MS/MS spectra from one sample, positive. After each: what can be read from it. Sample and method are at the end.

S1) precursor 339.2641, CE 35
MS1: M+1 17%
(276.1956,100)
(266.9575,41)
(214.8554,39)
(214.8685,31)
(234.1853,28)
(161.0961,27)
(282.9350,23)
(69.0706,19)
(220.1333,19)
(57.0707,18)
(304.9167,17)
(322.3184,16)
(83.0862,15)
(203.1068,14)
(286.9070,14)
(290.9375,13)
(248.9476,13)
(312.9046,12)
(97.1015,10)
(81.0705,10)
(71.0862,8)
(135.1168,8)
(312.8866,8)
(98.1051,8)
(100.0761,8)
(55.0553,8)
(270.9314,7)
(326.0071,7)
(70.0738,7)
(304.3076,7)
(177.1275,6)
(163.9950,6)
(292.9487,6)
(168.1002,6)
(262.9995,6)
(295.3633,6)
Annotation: Low-mass fragments fit 135.1168 C10H15+, 100.0761 C5H10NO+, 97.1015 C7H13+, 83.0862 C6H11+, 81.0705 C6H9+, 71.0862 C5H11+. Elutes at 12.4 min.

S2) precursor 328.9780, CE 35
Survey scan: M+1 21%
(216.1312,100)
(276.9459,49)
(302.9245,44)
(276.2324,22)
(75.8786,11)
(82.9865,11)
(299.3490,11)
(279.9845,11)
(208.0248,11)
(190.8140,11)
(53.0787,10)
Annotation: Reads as inorganic or metal-containing ion. A better scan would help confirm this. Estimated probability 0.78. Elutes at 12.4 min.

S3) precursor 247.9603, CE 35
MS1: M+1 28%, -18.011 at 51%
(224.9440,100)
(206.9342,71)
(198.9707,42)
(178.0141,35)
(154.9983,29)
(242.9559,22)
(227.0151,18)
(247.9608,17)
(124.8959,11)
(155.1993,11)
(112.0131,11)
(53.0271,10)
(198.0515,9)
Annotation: Reads as inorganic or metal-containing ion. A better scan would help confirm this. Estimated probability 0.78. Elutes at 12.4 min.

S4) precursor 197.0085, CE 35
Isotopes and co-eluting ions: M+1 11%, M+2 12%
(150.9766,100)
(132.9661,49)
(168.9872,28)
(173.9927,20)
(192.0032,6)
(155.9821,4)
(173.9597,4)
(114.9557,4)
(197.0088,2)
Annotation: Reads as inorganic or metal-containing ion. Estimated probability 0.80. Elutes at 12.4 min.

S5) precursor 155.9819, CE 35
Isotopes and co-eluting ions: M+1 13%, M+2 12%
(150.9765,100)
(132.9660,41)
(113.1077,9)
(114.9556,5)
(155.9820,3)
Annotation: Reads as inorganic or metal-containing ion. Estimated probability 0.80. Elutes at 12.4 min.

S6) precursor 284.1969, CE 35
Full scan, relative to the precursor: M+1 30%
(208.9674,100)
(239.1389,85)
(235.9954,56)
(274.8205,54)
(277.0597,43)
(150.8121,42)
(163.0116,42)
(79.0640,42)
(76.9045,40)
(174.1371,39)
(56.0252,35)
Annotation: Reads as inorganic or metal-containing ion. A better scan would help confirm this. Estimated probability 0.78. Elutes at 12.5 min.

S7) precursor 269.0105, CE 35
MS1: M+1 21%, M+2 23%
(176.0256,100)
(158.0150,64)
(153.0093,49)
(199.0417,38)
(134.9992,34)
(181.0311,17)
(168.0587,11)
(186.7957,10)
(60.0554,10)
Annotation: Reads as metal adduct ion. Estimated probability 0.51. Elutes at 12.5 min.

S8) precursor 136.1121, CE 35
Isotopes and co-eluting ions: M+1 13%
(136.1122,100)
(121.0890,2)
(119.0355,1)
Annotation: Ion formula C9H14N+; adduct and structure open. A better scan would help confirm this. Estimated probability 0.98. Elutes at 12.5 min.
Peaks:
- 136.1122 = C9H14N+ (precursor)
- 121.0890 = C8H11N+•

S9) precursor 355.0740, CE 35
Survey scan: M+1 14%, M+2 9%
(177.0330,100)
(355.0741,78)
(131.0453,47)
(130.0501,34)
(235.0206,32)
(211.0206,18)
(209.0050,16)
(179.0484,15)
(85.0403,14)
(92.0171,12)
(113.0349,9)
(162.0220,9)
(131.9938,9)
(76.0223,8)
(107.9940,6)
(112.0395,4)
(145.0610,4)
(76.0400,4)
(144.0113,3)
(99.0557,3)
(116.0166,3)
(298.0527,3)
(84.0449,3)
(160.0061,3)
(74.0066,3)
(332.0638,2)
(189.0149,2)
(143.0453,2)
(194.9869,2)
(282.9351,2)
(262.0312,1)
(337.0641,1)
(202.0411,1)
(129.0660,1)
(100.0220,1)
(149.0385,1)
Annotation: Likely Cys-Gly disulfide, NC(CSSCC(N)C(=O)NCC(=O)O)C(=O)NCC(=O)O or a close isomer (C10H18N4O6S2, [M+H]+). Likely class: Carboxylic acids and derivatives. Estimated probability 0.74. Elutes at 12.5 min.
Peaks:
- 355.0741 = C10H19N4O6S2+ (precursor)
- 235.0206 = C7H11N2O3S2+ loss of C3H8N2O3
- 211.0206 = C5H11N2O3S2+ loss of C5H8N2O3
- 209.0050 = C5H9N2O3S2+ loss of C5H10N2O3
- 179.0484 = C5H11N2O3S+ loss of C5H8N2O3S
- 177.0330 = C5H9N2O3S+ loss of C5H10N2O3S
- 162.0220 = C5H8NO3S+ loss of C5H11N3O3S
- 145.0610 = C5H9N2O3+
- 131.0453 = C4H7N2O3+
- 130.0501 = C5H8NO3+
- 113.0349 = C4H5N2O2+
- 112.0395 = C5H6NO2+
- 92.0171 = C2H6NOS+
- 85.0403 = C3H5N2O+
- 76.0400 = C2H6NO2+
- 76.0223 = C2H6NS+
Ranked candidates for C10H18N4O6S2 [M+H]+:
- Cys-Gly disulfide, NC(CSSCC(N)C(=O)NCC(=O)O)C(=O)NCC(=O)O (74%)
- other (26%)

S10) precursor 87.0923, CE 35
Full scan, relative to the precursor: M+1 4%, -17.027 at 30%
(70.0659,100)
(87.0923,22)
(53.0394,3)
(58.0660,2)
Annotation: Likely formula C4H10N2 ([M+H]+, ion C4H11N2+). Estimated probability 0.85. Elutes at 12.5 min.
Peaks:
- 87.0923 = C4H11N2+ (precursor)
- 70.0659 = C4H8N+ loss of NH3
Ranked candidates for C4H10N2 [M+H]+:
- 2-methylprop-1-ene-1,1-diamine, CC(C)=C(N)N (11%)
- 1-imino-2-methylpropan-2-amine, CC(C)(N)C=N (4%)
- but-3-ene-1,1-diamine, C=CCC(N)N (4%)
- 2-(methylideneamino)propan-2-amine, C=NC(C)(C)N (4%)
- pyrrolidin-3-amine, NC1CCNC1 (3%)
- other (74%)

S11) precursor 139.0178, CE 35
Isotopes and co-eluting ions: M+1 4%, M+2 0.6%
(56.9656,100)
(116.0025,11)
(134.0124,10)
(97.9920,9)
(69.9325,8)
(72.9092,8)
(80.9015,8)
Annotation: Likely calcium adduct ion: CaC4H7N2O+. A better scan would help confirm this. Estimated probability 0.91. Elutes at 12.6 min.

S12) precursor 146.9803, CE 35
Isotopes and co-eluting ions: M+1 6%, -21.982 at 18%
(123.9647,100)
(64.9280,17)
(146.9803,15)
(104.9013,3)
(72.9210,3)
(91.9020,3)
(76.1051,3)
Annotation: Reads as inorganic or metal-containing ion. Estimated probability 0.65. Elutes at 12.7 min.

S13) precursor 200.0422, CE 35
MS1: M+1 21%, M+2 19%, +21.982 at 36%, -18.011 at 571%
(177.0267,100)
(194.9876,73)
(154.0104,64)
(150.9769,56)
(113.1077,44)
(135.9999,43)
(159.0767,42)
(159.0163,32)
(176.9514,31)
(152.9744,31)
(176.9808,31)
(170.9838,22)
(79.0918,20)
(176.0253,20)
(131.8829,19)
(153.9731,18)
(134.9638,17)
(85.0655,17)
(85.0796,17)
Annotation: No confident match or formula. Elutes at 12.7 min.

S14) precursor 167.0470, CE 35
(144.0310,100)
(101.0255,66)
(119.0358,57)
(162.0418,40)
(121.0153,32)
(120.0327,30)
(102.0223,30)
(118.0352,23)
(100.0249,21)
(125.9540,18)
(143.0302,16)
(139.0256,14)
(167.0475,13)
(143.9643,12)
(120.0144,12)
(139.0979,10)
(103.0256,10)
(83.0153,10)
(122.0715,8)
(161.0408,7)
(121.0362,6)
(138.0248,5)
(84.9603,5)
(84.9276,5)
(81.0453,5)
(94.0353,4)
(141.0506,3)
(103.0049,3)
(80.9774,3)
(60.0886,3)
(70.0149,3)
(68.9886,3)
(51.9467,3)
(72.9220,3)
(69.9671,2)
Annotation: No confident match or formula. The spectrum may be mixed. Elutes at 12.7 min.

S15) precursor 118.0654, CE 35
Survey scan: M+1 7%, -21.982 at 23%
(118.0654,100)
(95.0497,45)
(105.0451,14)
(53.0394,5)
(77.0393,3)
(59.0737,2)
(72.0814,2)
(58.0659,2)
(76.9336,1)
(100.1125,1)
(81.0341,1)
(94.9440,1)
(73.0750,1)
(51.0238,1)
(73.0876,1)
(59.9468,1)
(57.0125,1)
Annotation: Tentative composition C8H8N+. Elutes at 12.7 min.

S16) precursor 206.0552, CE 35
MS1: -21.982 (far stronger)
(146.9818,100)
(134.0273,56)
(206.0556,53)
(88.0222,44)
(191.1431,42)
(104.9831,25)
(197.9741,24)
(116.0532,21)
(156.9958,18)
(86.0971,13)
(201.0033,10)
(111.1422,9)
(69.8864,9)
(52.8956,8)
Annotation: [M+Na]+ of C5H14NO4P; a weak lead is Phosphocholine, C[N+](C)(C)CCOP(=O)([O-])O or something close to it. Elutes at 12.7 min.

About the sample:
Mass spectrometer: Q Exactive
Study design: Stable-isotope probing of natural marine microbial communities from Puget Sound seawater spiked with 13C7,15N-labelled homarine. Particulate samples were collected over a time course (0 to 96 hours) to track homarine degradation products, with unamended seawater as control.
Sample: method: HILIC positive mode DDA; material: standard mix of compounds in water; run type: standard; sample source: Standards; chromatography: HILIC; SeQuant ZIC- pHILIC (150 x 2.1mm,5um)
Dataset: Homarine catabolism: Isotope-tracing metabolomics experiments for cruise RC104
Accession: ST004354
